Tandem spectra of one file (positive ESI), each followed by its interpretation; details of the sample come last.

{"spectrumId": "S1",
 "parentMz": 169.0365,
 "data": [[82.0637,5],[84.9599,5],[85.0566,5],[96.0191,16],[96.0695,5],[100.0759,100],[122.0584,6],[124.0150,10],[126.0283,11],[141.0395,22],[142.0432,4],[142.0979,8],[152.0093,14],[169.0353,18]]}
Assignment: Precursor loses NH3 to 152.0093, CH3NO to 124.0150. Peaks explained: 124.0150 C4H2N3O2+, 96.0191 C3H2N3O+. The ion is C5H5N4O3+. Some main peaks are unassigned, so the spectrum may be mixed. Retention 0.3 min.

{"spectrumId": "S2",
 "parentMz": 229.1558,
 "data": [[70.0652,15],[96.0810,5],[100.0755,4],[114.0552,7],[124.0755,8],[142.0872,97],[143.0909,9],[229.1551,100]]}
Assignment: Peaks explained: 142.0872 C7H12NO2+, 124.0755 C7H10NO+, 70.0652 C4H8N+. [M]+ of C11H21N2O3; best candidate, uncertain: Tmap, CC(C(=O)N1CCCC1C(=O)[O-])[N+](C)(C)C. Confidence 0.68. Retention 0.4 min.
Possible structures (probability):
- 0.68 Tmap, CC(C(=O)N1CCCC1C(=O)[O-])[N+](C)(C)C as [M]+
- 0.03 C[N+](C)(C)CCC(=O)N1CCCC1C(=O)O as [M]+ (in silico)
- 0.29 other

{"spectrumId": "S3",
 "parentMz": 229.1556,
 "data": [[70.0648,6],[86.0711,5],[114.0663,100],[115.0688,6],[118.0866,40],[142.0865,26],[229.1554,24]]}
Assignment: The ion is C11H21N2O3+. A better scan would help confirm this. Retention 0.3 min.

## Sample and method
Sample origin: Homo sapiens
Instrument: maXis
Method: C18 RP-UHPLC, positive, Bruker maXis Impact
Treatment: after probiotic supplement
Clinical group: pregnant
Material: urine
Data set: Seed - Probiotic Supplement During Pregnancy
